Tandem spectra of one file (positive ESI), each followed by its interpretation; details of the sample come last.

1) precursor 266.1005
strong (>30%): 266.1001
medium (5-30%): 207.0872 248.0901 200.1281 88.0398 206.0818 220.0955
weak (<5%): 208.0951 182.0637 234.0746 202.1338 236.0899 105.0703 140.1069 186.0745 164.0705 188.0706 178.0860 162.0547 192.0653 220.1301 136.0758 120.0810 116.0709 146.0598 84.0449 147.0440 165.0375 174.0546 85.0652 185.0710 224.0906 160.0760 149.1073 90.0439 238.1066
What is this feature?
Neutral losses: H2O to 248.0901, CH2O to 236.0899, CH4O to 234.0746, CH2O2 to 220.0955. Ion formula C16H13N2O2+; adduct and structure open. What was isolated is the M+1 isotope of that ion. Elutes at 8.4 min.

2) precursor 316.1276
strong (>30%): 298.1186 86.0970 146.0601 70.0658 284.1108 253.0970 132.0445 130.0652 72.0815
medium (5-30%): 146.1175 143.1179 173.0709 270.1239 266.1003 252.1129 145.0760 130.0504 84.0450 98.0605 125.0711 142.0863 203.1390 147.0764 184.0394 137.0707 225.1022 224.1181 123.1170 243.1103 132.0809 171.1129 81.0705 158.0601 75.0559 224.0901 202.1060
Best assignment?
Neutral losses: H2O to 298.1186, CH2O2 + H2O to 252.1129. Small ions: 146.1175 C7H16NO2+, 146.0601 C9H8NO+, 143.1179 C7H15N2O+, 130.0652 C9H8N+, 86.0970 C5H12N+. Commonly read as 130.0652 (indole methylene), 86.0970 (leucine or isoleucine immonium), though other structures fit. Elutes at 8.3 min.

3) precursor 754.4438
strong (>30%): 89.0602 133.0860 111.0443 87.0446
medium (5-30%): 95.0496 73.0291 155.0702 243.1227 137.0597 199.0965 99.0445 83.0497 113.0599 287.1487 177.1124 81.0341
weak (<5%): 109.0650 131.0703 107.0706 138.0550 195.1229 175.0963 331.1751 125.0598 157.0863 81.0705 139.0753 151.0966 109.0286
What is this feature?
Small ions: 133.0860 C6H13O3+, 111.0443 C6H7O2+, 95.0496 C6H7O+, 89.0602 C4H9O2+, 87.0446 C4H7O2+. Commonly read as 133.0860 (polyethylene glycol unit), 89.0602 (polyethylene glycol unit), though other structures fit. Ranked ion formulas (unconfirmed): C32H68NO18+, score 0.14. Elutes at 8.3 min.

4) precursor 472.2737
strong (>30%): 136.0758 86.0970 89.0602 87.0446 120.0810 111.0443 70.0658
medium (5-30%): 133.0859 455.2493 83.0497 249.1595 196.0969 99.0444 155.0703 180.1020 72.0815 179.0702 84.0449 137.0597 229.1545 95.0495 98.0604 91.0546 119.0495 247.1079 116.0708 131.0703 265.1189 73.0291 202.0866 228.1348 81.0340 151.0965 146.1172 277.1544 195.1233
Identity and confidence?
Ion formula probably C20H42NO11+. This scan alone may not settle the call. Elutes at 8.3 min.

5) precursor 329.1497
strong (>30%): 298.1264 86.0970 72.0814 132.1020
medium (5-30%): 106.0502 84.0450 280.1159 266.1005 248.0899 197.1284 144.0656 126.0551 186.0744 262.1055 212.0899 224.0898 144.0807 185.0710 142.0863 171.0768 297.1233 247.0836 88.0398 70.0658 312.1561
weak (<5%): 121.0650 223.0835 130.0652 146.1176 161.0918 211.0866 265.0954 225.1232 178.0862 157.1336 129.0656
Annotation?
Small ions: 144.0656 C6H10NO3+, 132.1020 C6H14NO2+, 106.0502 C3H8NO3+, 86.0970 C5H12N+, 84.0450 C4H6NO+. Commonly read as 86.0970 (leucine or isoleucine immonium), 84.0450 (glutamate or glutamine fragment), though other structures fit. Elutes at 8.4 min.

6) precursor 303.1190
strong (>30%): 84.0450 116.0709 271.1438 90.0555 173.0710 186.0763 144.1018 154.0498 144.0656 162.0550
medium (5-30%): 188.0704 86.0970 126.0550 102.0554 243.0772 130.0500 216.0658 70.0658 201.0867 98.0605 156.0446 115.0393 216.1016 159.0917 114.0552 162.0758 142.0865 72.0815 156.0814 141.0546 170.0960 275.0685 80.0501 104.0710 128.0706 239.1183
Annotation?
Small ions: 154.0498 C7H8NO3+, 144.1018 C7H14NO2+, 116.0709 C5H10NO2+, 90.0555 C3H8NO2+, 84.0450 C4H6NO+. Commonly read as 84.0450 (glutamate or glutamine fragment), though other structures fit. Elutes at 8.4 min.

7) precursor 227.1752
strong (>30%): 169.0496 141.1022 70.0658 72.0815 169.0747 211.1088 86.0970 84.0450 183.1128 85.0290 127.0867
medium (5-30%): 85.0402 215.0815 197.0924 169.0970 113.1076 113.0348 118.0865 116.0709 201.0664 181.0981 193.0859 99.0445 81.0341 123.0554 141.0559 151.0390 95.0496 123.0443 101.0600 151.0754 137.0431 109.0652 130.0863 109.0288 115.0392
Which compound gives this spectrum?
Ion formula probably C12H23N2O2+. The call may need more than this one scan. Elutes at 8.3 min.

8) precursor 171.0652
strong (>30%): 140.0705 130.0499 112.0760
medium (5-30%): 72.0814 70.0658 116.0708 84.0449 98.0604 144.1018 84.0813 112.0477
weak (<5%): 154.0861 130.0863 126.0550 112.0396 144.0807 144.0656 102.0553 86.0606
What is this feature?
Small ions: 130.0499 C5H8NO3+, 98.0604 C5H8NO+. Elutes at 8.2 min.

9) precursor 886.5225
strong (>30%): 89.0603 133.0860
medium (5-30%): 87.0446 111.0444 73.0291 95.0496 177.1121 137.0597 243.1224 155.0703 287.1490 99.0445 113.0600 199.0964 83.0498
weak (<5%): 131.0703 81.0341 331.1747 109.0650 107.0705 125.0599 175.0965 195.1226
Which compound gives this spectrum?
Small ions: 133.0860 C6H13O3+, 111.0444 C6H7O2+, 95.0496 C6H7O+, 89.0603 C4H9O2+, 87.0446 C4H7O2+. Commonly read as 133.0860 (polyethylene glycol unit), 89.0603 (polyethylene glycol unit), though other structures fit. Elutes at 8.4 min.

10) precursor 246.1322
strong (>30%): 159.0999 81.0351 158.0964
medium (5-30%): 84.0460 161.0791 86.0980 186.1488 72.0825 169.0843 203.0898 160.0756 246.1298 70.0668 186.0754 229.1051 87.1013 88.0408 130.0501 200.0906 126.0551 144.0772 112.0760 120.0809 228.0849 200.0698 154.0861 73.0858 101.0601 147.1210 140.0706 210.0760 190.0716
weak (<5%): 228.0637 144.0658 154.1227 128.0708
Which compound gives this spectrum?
Neutral losses: NH3 to 229.1051. Small ions: 158.0964 C11H12N+, 130.0501 C5H8NO3+, 126.0551 C6H8NO2+, 120.0809 C8H10N+, 112.0760 C6H10NO+. Elutes at 8.2 min.

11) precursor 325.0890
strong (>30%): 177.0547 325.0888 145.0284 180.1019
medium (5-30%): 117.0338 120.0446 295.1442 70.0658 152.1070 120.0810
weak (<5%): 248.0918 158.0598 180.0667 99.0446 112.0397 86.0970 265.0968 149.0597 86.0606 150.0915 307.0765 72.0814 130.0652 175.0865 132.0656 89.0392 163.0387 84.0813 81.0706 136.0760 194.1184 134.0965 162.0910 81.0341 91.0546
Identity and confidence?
Ion formula probably C11H21N2O5S2+. This scan alone may not settle the call. Elutes at 8.1 min.
Structure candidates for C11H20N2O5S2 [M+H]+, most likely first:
  CC(C)(SSC(C)(C)C(NC=O)C(=O)O)C(N)C(=O)O (in silico), p=0.11
  none of these, p=0.89

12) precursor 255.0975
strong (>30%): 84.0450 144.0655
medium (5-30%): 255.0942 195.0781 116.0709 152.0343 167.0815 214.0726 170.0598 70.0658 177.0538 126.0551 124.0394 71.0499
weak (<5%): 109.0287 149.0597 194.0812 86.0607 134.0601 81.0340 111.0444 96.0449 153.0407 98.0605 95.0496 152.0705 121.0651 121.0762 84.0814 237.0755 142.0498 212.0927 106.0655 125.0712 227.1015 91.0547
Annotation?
Main product ions: 167.0815 C8H11N2O2+, 152.0343 C7H6NO3+, 144.0655 C6H10NO3+, 116.0709 C5H10NO2+, 84.0450 C4H6NO+, 70.0658 C4H8N+. Ion formula probably C11H15N2O5+. Class: Carboxylic acids and derivatives. Elutes at 8.1 min.

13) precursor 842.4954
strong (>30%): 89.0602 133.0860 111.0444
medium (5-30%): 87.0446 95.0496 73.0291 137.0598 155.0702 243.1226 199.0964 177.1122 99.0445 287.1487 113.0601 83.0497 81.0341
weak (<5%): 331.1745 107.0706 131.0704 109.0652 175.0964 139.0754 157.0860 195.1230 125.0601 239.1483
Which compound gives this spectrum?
Small ions: 133.0860 C6H13O3+, 111.0444 C6H7O2+, 95.0496 C6H7O+, 89.0602 C4H9O2+, 87.0446 C4H7O2+. Commonly read as 133.0860 (polyethylene glycol unit), 89.0602 (polyethylene glycol unit), though other structures fit. Elutes at 8.4 min.

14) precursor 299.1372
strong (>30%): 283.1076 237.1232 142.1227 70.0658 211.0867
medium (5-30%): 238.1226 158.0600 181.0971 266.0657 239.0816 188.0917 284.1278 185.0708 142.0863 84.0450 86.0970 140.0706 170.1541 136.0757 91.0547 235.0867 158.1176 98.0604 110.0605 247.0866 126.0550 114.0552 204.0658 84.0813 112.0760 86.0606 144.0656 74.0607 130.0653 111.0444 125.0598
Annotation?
Small ions: 158.0600 C10H8NO+, 142.1227 C8H16NO+, 142.0863 C7H12NO2+, 86.0970 C5H12N+, 84.0450 C4H6NO+. Elutes at 8.1 min.

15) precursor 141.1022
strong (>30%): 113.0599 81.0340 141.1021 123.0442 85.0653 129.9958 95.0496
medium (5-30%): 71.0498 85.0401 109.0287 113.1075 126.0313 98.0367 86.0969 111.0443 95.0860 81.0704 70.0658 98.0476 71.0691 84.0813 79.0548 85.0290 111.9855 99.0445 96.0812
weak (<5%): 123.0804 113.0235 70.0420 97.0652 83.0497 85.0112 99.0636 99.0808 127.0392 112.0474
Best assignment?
Neutral losses: CO to 113.1075, C4H8 to 85.0401. Ion C7H13N2O+, likely [M+H]+ of C7H12N2O; structure open. Elutes at 8.1 min.

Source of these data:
Instrument: Q Exactive
Sample metadata: extract: methanol; run type: medium control
Data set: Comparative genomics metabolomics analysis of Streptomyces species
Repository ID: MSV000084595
